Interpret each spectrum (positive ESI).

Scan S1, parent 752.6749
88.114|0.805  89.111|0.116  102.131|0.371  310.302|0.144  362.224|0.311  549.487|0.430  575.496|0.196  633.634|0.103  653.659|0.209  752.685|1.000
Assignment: Tentative composition C46H90NO6+. Retention 8.8 min.

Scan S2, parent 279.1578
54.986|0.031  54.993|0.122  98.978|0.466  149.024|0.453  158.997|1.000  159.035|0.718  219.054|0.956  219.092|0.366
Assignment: Probably not a sample metabolite as such: calcium adduct ion, CaC10H27N2O4+. (p = 0.73). Retention 8.5 min.

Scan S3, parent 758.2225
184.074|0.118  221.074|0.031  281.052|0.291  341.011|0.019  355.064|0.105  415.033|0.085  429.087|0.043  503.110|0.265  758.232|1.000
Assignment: Likely siloxane background ion. (p = 0.95). Retention 8.6 min.

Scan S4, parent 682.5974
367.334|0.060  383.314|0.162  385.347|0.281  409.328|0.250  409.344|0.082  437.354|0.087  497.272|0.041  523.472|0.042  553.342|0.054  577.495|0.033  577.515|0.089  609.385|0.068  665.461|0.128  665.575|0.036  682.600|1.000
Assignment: Ion formula C41H80NO6+; adduct and structure open. This scan alone may not settle the call. Retention 8.9 min.

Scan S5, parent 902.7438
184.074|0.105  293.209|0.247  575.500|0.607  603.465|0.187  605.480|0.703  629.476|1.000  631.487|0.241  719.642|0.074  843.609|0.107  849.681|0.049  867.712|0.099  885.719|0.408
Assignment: Tentative composition C55H100NO8+. Retention 8.6 min.
Peaks: 184.074 C9H12O4+•; 603.465 C37H63O6+; 605.480 C37H65O6+; 629.476 C39H65O6+; 719.642 C42H87O8+; 867.712 C55H95O7+; 885.719 C55H97O8+

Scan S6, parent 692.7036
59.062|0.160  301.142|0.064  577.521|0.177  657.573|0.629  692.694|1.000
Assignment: Likely inorganic or metal-containing ion. (p = 0.65). Retention 9.0 min.

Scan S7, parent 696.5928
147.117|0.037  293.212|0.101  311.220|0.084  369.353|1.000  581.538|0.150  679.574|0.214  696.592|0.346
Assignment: C45H78NO4+; most likely C45H74O4 as [M+NH4]+. No structure assigned. Class: Steroids and steroid derivatives. This scan alone may not settle the call. (p = 0.88). Retention 8.7 min.
Peaks: 293.212 C18H29O3+; 369.353 C27H45+; 696.592 C45H78NO4+ (precursor)

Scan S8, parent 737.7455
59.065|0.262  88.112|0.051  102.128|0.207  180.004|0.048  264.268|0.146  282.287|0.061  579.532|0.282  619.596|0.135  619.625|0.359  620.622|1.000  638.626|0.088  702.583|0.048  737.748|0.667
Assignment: A weak lead: Cer 47:1;O2, C47H93NO3, [M+NH4]+. (p = 0.52). Retention 8.6 min.
Peaks: 88.112 C5H14N+; 102.128 C6H16N+; 264.268 C18H34N+; 737.748 C47H97N2O3+ (precursor)

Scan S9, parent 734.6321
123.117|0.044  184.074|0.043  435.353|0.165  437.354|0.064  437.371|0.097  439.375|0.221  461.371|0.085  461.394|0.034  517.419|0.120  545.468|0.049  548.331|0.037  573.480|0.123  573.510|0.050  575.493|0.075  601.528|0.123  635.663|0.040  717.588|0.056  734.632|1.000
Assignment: Ion formula C45H84NO6+; adduct and structure open. Retention 9.0 min.

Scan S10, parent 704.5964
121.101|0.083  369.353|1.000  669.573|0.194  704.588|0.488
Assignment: Likely the lipid CE 20:5;O (C47H74O3, [M+NH4]+). (p = 0.82). Retention 9.0 min.
Peaks: 121.101 C9H13+; 369.353 C27H45+

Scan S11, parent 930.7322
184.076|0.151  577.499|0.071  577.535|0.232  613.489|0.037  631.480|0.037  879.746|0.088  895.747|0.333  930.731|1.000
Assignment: Tentative composition C56H101NO7P+. Retention 8.8 min.

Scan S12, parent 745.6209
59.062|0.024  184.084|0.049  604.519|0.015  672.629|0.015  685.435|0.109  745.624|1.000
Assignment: Tentative composition C42H86N2O6P+. This scan alone may not settle the call. Retention 8.9 min.

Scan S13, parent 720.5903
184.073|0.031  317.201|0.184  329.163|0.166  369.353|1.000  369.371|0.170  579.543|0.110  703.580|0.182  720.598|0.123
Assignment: Tentative composition C45H79NNaO4+. This ion alone may not settle the call. (p = 0.86). Retention 8.8 min.
Peaks: 369.353 C27H45+; 720.598 C45H79NNaO4+ (precursor)

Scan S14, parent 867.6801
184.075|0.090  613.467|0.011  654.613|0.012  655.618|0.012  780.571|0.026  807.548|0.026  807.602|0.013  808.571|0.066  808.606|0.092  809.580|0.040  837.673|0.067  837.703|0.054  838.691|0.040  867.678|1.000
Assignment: Neutral losses: CH2O to 837.673, C3H9N to 808.606. Retention 8.4 min.

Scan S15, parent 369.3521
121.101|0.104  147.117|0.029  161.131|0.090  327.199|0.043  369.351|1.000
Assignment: Ion formula C27H45+; adduct and structure open. Possibly formed in the source. Retention 8.6 min.

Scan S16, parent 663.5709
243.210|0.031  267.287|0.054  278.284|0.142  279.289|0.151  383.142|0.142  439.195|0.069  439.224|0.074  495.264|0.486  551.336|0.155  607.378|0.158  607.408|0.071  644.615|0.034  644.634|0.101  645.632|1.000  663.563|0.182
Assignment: Ion formula C45H75O3+; adduct and structure open. This scan alone may not settle the call. Some main peaks are unassigned, so the spectrum may be mixed. Retention 8.6 min.

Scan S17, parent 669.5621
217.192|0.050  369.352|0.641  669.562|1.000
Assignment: C47H73O2+; most likely C47H72O2 as [M+H]+. No structure assigned. This scan alone may not settle the call. (p = 0.72). Retention 9.0 min.
Ranked candidates for C47H72O2 [M+H]+: CC(C=CC1=C(C)CCCC1(C)C)=CC=CC(C)=CC(=O)OC1CCC2(C)C(=CCC3C2CCC2(C)C(C(C)CCCC(C)C)CCC32)C1 (18%); CC(C=CC1=C(C)CCCC1(C)C)=CC=CC(C)=CC(=O)OC1CCC2(C)C(=CCC3C4CC(C(C)CCCC(C)C)CC4(C)CCC32)C1 (8%); other (74%)
Peaks: 369.352 C27H45+; 669.562 C47H73O2+ (precursor)

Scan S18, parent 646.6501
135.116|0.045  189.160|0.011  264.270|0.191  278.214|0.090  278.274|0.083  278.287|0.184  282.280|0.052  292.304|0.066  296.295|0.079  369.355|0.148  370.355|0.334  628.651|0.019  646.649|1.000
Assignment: Tentative composition C43H84NO2+. This scan alone may not settle the call. Retention 9.0 min.

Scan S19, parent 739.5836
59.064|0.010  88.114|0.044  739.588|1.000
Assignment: Ion formula C45H80NaO6+; adduct and structure open. This ion alone may not settle the call. Retention 9.0 min.

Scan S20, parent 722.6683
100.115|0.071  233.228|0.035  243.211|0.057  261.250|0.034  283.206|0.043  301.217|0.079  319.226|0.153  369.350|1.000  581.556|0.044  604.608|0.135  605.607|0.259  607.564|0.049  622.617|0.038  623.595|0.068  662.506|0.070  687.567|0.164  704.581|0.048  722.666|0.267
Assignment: Formula candidates: C45H88NO5+ (score 0.45, explains 62%). Retention 8.5 min.

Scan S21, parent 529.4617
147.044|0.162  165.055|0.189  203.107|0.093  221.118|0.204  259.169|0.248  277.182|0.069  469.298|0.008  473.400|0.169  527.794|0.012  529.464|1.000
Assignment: [M+H]+ of C35H60O3; a weak lead is CCCCCCCCCCCCCCCCCCOC(=O)C=Cc1cc(C(C)(C)C)c(O)c(C(C)(C)C)c1 or something close to it. (p = 0.67). Retention 8.4 min.
Ranked candidates for C35H60O3 [M+H]+: CCCCCCCCCCCCCCCCCCOC(=O)C=Cc1cc(C(C)(C)C)c(O)c(C(C)(C)C)c1 (67%); other (33%)
Peaks: 147.044 C9H7O2+; 165.055 C9H9O3+; 203.107 C13H15O2+; 221.118 C13H17O3+; 259.169 C17H23O2+; 277.182 C17H25O3+; 473.400 C31H53O3+; 529.464 C35H61O3+ (precursor)

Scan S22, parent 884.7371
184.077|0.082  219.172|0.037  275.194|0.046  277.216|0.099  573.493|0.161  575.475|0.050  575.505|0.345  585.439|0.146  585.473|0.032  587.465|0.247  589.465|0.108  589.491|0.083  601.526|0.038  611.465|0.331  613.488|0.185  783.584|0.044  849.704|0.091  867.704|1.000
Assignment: C55H98NO7+; most likely C55H94O7 as [M+NH4]+. No structure assigned. Class: Glycerolipids. (p = 0.95). Retention 9.0 min.
Peaks: 184.077 C12H10NO+; 277.216 C18H29O2+; 575.505 C37H67O4+; 585.439 C36H59NO5+•; 587.465 C37H63O5+; 611.465 C39H63O5+; 867.704 C55H95O7+

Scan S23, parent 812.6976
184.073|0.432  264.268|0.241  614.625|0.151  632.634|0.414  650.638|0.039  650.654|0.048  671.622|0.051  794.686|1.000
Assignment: Neutral losses: H2O to 794.686, C6H12O6 to 632.634. Retention 8.4 min.

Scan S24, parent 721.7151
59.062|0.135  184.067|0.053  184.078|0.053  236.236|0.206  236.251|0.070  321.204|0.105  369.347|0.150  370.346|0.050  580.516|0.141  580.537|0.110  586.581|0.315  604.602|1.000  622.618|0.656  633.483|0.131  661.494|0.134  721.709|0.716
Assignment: Formula candidates: C46H93N2O3+ (score 0.09, explains 41%). Retention 8.5 min.

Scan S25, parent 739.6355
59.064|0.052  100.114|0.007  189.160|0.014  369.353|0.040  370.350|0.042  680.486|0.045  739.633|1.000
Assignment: Ion formula C47H83N2O4+; adduct and structure open. This ion alone may not settle the call. Retention 8.6 min.

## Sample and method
Run type: pooled QC
Method: positive mode
Dataset: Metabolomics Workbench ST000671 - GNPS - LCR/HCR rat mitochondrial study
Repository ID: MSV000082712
